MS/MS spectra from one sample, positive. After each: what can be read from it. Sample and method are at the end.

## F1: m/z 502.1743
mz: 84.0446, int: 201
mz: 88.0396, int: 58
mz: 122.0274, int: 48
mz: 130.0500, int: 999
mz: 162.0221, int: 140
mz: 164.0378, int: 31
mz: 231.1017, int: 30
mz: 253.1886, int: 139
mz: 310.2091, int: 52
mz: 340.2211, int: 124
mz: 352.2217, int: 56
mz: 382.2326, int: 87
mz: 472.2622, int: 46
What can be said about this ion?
C22H32NO10S+; most likely C22H31NO10S as [M+H]+. No structure assigned. Likely class: Carboxylic acids and derivatives. (p = 0.79). Retention 435 s.
Possible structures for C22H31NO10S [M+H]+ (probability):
CC(=O)NC(CSC1C(C)C(=O)C(O)C2(CO)C1OC1C(OC(C)=O)CC2(C)C12CO2)C(=O)O (in silico): 0.13
CC(=O)NC(CSC1C(C)C(=O)C(OC(C)=O)C2(CO)C1OC1C(O)CC2(C)C12CO2)C(=O)O (in silico): 0.04
other: 0.83
Peak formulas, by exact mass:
84.0446 C4H6NO+
88.0396 C3H6NO2+
122.0274 C3H8NO2S+
130.0500 C5H8NO3+
162.0221 C5H8NO3S+

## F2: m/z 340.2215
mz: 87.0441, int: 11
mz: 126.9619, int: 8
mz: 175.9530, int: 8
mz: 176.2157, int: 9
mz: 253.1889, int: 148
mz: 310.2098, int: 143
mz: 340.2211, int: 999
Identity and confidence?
C15H31N3NaO4+; most likely C15H31N3O4 as [M+Na]+. No structure assigned. Another ion of the same compound would help confirm this. (p = 0.79). Retention 448 s.
Peak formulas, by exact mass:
87.0441 C4H7O2+
253.1889 C12H26N2NaO2+
310.2098 C14H29N3NaO3+
340.2211 C15H31N3NaO4+ (precursor)

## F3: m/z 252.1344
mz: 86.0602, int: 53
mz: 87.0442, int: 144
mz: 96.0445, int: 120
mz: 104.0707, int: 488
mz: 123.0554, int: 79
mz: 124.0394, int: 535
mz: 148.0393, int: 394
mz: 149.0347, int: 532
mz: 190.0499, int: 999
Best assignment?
Tentative formulas, best first: C12H18N3O3+ (score 0.68, explains 82%). If right, neutral C12H17N3O3, [M+H]+. If C12H18N3O3+: fragments: 149.0347 C7H5N2O2+, 148.0393 C8H6NO2+, 124.0394 C6H6NO2+, 123.0554 C6H7N2O+, 104.0707 C4H10NO2+, 96.0445 C5H6NO+, 87.0442 C4H7O2+, 86.0602 C4H8NO+. Retention 444 s.

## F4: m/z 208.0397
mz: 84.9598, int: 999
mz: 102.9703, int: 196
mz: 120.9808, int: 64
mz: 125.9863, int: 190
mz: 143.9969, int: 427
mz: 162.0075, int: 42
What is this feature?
Probably not a sample metabolite as such: calcium adduct ion, CaC7H10N3O2+. (p = 0.80). Retention 448 s.

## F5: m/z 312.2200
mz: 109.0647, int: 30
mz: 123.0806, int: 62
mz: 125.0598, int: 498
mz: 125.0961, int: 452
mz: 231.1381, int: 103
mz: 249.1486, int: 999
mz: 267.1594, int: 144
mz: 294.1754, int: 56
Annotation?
No annotation. Retention 453 s.

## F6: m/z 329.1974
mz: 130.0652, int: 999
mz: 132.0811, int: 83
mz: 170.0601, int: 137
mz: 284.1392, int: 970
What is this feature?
Neutral losses: C2H7N to 284.1392. Tentative formulas, best first: C18H25N4O2+ (score 0.83, explains 91%). If right, neutral C18H24N4O2, [M+H]+. If C18H25N4O2+: fragment formulas: 284.1392 C16H18N3O2+, 170.0601 C11H8NO+, 132.0811 C9H10N+, 130.0652 C9H8N+. Retention 455 s.

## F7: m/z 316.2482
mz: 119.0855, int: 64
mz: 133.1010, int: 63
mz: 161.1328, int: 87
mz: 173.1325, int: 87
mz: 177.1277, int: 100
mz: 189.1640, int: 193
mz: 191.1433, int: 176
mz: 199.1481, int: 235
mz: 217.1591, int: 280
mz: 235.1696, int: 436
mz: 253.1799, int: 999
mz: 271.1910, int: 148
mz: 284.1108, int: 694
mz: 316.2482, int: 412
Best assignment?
C17H34NO4+; most likely C17H30O4 as [M+NH4]+. No structure assigned. (p = 0.75). Retention 437 s.
Peak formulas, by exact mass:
119.0855 C9H11+
133.1010 C10H13+
161.1328 C12H17+
173.1325 C13H17+
189.1640 C14H21+
199.1481 C15H19+
217.1591 C15H21O+
235.1696 C15H23O2+
253.1799 C15H25O3+
271.1910 C15H27O4+
316.2482 C17H34NO4+ (precursor)

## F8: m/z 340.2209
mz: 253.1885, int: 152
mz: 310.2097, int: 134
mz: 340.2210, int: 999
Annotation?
C15H31N3NaO4+; most likely C15H31N3O4 as [M+Na]+. No structure assigned. Another ion of the same compound would help confirm this. (p = 0.81). Retention 443 s.
Peak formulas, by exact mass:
253.1885 C12H26N2NaO2+
310.2097 C14H29N3NaO3+
340.2210 C15H31N3NaO4+ (precursor)

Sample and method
Organism or sample type: Fusarium culmorum
MS platform: Q-Exactive
Preparation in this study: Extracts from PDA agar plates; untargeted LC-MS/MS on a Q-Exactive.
Treatment: monoculture
Medium: PDA agar
Project: Fusarium - Serratia Interaction
